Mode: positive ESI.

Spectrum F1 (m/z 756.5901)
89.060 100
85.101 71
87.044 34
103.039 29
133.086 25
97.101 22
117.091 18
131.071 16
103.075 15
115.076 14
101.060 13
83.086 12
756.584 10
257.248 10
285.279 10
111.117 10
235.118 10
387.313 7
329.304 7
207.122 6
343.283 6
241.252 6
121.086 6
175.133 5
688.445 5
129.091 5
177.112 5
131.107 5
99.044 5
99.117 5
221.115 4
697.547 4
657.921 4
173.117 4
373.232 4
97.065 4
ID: Small ions: 133.086 C6H13O3+, 131.071 C6H11O3+, 121.086 C5H13O3+, 117.091 C6H13O2+, 115.076 C6H11O2+, 111.117 C8H15+, 103.075 C5H11O2+, 103.039 C4H7O3+, 101.060 C5H9O2+, 97.101 C7H13+, 89.060 C4H9O2+, 87.044 C4H7O2+, 85.101 C6H13+, 83.086 C6H11+. No confident formula. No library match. Retention 8.2 min.

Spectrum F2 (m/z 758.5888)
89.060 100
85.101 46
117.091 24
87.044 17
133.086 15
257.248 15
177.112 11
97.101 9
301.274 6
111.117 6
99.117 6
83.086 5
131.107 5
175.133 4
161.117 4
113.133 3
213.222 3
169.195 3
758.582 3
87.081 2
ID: Small ions: 133.086 C6H13O3+, 117.091 C6H13O2+, 111.117 C8H15+, 99.117 C7H15+, 97.101 C7H13+, 89.060 C4H9O2+, 87.044 C4H7O2+, 85.101 C6H13+, 83.086 C6H11+. Formula candidates: C41H80N3O9+, score 0.13. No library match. Retention 7.6 min.

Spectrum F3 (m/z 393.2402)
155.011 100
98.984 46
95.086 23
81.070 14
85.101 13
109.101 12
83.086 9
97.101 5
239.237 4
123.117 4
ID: The ion is C19H38O6P+. Retention 6.5 min.
Peaks: m/z 81.070 C6H9+ | m/z 83.086 C6H11+ | m/z 85.101 C6H13+ | m/z 95.086 C7H11+ | m/z 97.101 C7H13+ | m/z 98.984 H4O4P+ | m/z 109.101 C8H13+ | m/z 155.011 C3H8O5P+ | m/z 239.237 C16H31O+ loss of C3H7O5P

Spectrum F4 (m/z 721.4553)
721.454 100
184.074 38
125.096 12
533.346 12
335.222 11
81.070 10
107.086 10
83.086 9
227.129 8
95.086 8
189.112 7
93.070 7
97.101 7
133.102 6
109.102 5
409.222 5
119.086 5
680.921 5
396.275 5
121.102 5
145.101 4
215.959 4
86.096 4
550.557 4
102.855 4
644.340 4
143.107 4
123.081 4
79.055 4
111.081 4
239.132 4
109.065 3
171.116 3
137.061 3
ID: Small ions: 143.107 C8H15O2+, 133.102 C10H13+, 125.096 C8H13O+, 123.081 C8H11O+, 121.102 C9H13+, 119.086 C9H11+, 111.081 C7H11O+, 109.102 C8H13+, 109.065 C7H9O+, 107.086 C8H11+, 97.101 C7H13+, 95.086 C7H11+, 93.070 C7H9+, 86.096 C5H12N+, 83.086 C6H11+, 81.070 C6H9+, 79.055 C6H7+. No confident formula. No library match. Retention 6.4 min.

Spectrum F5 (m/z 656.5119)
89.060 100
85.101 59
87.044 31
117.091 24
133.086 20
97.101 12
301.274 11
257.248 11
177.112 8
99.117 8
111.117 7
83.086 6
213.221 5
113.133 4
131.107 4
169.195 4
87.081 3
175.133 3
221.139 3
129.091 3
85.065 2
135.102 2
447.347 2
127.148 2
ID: Small ions: 133.086 C6H13O3+, 117.091 C6H13O2+, 111.117 C8H15+, 99.117 C7H15+, 97.101 C7H13+, 89.060 C4H9O2+, 87.044 C4H7O2+, 85.101 C6H13+, 83.086 C6H11+. Formula candidates: C37H70NO8+, score 0.46. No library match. Retention 7.4 min.

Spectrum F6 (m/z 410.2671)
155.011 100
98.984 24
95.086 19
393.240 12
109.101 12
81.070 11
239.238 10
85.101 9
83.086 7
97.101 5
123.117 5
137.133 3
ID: [M+NH4]+ of C19H37O6P; a weak lead is CPA(16:0/0:0), CCCCCCCCCCCCCCCC(=O)OCC1COP(=O)(O)O1 or something close to it. Retention 6.5 min.
Possible structures for C19H37O6P [M+NH4]+ (probability): CPA(16:0/0:0), CCCCCCCCCCCCCCCC(=O)OCC1COP(=O)(O)O1 (69%) | other (31%)
Peaks: m/z 81.070 C6H9+ | m/z 83.086 C6H11+ | m/z 85.101 C6H13+ | m/z 95.086 C7H11+ | m/z 97.101 C7H13+ | m/z 98.984 H4O4P+ | m/z 109.101 C8H13+ | m/z 123.117 C9H15+ | m/z 155.011 C3H8O5P+ | m/z 239.238 C16H31O+ loss of C3H10NO5P | m/z 393.240 C19H38O6P+ loss of NH3

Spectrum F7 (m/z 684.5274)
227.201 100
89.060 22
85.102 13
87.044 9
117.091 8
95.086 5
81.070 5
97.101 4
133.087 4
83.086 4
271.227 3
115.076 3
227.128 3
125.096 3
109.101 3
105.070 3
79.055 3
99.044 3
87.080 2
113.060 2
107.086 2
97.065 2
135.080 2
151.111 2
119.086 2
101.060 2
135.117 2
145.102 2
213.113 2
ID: Likely formula C35H70O11 ([M+NH4]+, ion C35H74NO11+). A better scan would help confirm this. Retention 7.4 min.
Possible structures for C35H70O11 [M+NH4]+ (probability): C=CCOCCOCCOCCOCCOCCOCCOCCOCCOCCOCCOCCCCCCCCCCCC (36%) | CCCCCCCCCCCCOCCOCCOCCOCCOCCOCCOCCOCCOCCOC1CCCCO1 (4%) | CCCCCCCCCCCCOCCOCCOCCOCCOCCOCCOCCOCCOCCC(=O)OC(C)(C)C (3%) | other (57%)
Peaks: m/z 81.070 C6H9+ | m/z 85.102 C6H13+ | m/z 87.044 C4H7O2+ | m/z 89.060 C4H9O2+ | m/z 95.086 C7H11+ | m/z 97.101 C7H13+ | m/z 117.091 C6H13O2+ | m/z 227.201 C14H27O2+

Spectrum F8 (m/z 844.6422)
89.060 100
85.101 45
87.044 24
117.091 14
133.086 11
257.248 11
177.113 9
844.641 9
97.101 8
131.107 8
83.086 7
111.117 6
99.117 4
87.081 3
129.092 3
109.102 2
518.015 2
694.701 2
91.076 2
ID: Small ions: 133.086 C6H13O3+, 131.107 C7H15O2+, 117.091 C6H13O2+, 111.117 C8H15+, 97.101 C7H13+, 89.060 C4H9O2+, 87.044 C4H7O2+, 85.101 C6H13+, 83.086 C6H11+. No confident formula. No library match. Retention 8.2 min.

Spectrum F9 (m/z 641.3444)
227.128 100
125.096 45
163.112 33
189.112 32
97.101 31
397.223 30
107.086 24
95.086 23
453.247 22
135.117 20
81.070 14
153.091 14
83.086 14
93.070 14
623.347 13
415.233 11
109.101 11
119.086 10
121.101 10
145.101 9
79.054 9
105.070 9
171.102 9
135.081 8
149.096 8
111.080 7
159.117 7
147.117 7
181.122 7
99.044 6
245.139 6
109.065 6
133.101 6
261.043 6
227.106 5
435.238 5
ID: Small ions: 171.102 C9H15O3+, 163.112 C11H15O+, 159.117 C12H15+, 153.091 C9H13O2+, 149.096 C10H13O+, 147.117 C11H15+, 145.101 C11H13+, 135.117 C10H15+, 135.081 C9H11O+, 133.101 C10H13+, 125.096 C8H13O+, 121.101 C9H13+, 119.086 C9H11+, 111.080 C7H11O+, 109.101 C8H13+, 109.065 C7H9O+, 107.086 C8H11+, 105.070 C8H9+, 99.044 C5H7O2+, 97.101 C7H13+, 95.086 C7H11+, 93.070 C7H9+, 83.086 C6H11+, 81.070 C6H9+, 79.054 C6H7+. Formula candidates: C35H49N2O9+, score 0.29. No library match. Retention 5.6 min.

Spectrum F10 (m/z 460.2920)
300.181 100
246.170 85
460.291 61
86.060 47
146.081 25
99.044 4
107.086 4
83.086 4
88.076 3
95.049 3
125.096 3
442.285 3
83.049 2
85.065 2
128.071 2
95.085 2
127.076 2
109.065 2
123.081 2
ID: Best ion formula, uncertain: C23H42NO8+. Retention 3.8 min.
Possible structures for C23H41NO8 [M+H]+ (probability): C=CC(=O)OCCCCCCOC(=O)CCN(CCO)CCC(=O)OCCCCCCO (in silico) (12%) | other (88%)
Peaks: m/z 83.086 C6H11+ | m/z 86.060 C4H8NO+ | m/z 99.044 C5H7O2+ | m/z 107.086 C8H11+ | m/z 146.081 C6H12NO3+ | m/z 246.170 C12H24NO4+ | m/z 300.181 C15H26NO5+ loss of C8H16O3 | m/z 460.291 C23H42NO8+ (precursor)

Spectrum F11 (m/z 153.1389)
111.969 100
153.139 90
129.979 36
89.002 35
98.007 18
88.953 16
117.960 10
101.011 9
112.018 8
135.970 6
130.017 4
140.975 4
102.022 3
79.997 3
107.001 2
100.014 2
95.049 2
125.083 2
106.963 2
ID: Best ion formula, uncertain: C9H17N2+. This spectrum alone may not be enough to confirm it. Much of the strong signal is not assigned to this ion. Retention 9.7 min.

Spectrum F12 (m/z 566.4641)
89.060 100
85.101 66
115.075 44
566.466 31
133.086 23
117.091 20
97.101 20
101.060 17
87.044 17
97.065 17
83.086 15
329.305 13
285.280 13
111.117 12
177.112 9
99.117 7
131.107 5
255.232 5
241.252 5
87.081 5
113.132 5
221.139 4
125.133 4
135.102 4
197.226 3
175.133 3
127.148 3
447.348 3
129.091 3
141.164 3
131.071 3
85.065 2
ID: Likely formula C30H60O8 ([M+NH4]+, ion C30H64NO8+). Retention 7.8 min.
Peaks: m/z 83.086 C6H11+ | m/z 85.101 C6H13+ | m/z 87.044 C4H7O2+ | m/z 87.081 C5H11O+ | m/z 97.065 C6H9O+ | m/z 97.101 C7H13+ | m/z 99.117 C7H15+ | m/z 101.060 C5H9O2+ | m/z 111.117 C8H15+ | m/z 113.132 C8H17+ | m/z 115.075 C6H11O2+ | m/z 117.091 C6H13O2+ | m/z 131.107 C7H15O2+ | m/z 241.252 C16H33O+ | m/z 255.232 C16H31O2+ | m/z 285.280 C18H37O2+ | m/z 329.305 C20H41O3+ | m/z 566.466 C30H64NO8+ (precursor)

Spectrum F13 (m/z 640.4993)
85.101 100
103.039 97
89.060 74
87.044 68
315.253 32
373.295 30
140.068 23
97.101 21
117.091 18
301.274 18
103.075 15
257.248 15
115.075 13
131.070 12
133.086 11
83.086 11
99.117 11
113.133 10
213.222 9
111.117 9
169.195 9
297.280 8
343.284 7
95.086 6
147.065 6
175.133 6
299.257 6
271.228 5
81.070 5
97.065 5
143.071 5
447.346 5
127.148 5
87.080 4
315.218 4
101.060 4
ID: Likely formula C33H66O10 ([M+NH4]+, ion C33H70NO10+). A better scan would help confirm this. Retention 7.7 min.
Possible structures for C33H66O10 [M+NH4]+ (probability): C=CCOCCOCCOCCOCCOCCOCCOCCOCCOCCOCCCCCCCCCCCC (43%) | CCCCCCCCCCCCOCCOCCOCCOCCOCCOCCOCCOCCC(=O)OC(C)(C)C (3%) | CCCCCCCCCCCCOCCOCCOCCOCCOCCOCCOCCOCCOC1CCCCO1 (3%) | other (51%)
Peaks: m/z 81.070 C6H9+ | m/z 83.086 C6H11+ | m/z 85.101 C6H13+ | m/z 87.044 C4H7O2+ | m/z 87.080 C5H11O+ | m/z 89.060 C4H9O2+ | m/z 95.086 C7H11+ | m/z 97.065 C6H9O+ | m/z 97.101 C7H13+ | m/z 99.117 C7H15+ | m/z 103.039 C4H7O3+ | m/z 103.075 C5H11O2+ | m/z 111.117 C8H15+ | m/z 113.133 C8H17+ | m/z 115.075 C6H11O2+ | m/z 117.091 C6H13O2+ | m/z 127.148 C9H19+ | m/z 131.070 C6H11O3+ | m/z 133.086 C6H13O3+ | m/z 143.071 C7H11O3+ | m/z 147.065 C6H11O4+ | m/z 169.195 C12H25+ | m/z 175.133 C9H19O3+ | m/z 213.222 C14H29O+ | m/z 257.248 C16H33O2+ | m/z 271.228 C16H31O3+ | m/z 297.280 C19H37O2+ | m/z 301.274 C18H37O3+ | m/z 315.253 C18H35O4+ | m/z 343.284 C20H39O4+

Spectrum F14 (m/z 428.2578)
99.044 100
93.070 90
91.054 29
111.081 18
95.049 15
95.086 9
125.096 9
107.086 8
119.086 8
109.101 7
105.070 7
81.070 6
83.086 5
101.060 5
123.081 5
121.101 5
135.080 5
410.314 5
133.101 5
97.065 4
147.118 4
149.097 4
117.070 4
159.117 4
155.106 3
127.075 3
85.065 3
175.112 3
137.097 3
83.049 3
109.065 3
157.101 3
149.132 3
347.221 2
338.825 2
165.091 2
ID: Small ions: 135.080 C9H11O+, 125.096 C8H13O+, 123.081 C8H11O+, 121.101 C9H13+, 119.086 C9H11+, 111.081 C7H11O+, 109.101 C8H13+, 107.086 C8H11+, 105.070 C8H9+, 101.060 C5H9O2+, 99.044 C5H7O2+, 95.086 C7H11+, 95.049 C6H7O+, 93.070 C7H9+, 91.054 C7H7+, 83.086 C6H11+, 81.070 C6H9+. Formula candidates: C29H34NO2+, score 0.21. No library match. Retention 5.5 min.

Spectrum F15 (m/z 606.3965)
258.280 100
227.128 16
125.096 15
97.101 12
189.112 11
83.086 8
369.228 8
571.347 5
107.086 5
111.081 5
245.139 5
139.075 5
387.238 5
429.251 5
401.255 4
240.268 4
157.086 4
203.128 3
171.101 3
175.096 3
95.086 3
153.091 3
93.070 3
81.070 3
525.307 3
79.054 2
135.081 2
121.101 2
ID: Small ions: 125.096 C8H13O+, 97.101 C7H13+, 83.086 C6H11+. No confident formula. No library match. Retention 5.7 min.

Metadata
Study organism: Homo sapiens
Mass spectrometer: Q Exactive
Extract: ethanol
Material: surface swab
Setting: house
Data set: Homechem LCMS data
Accession: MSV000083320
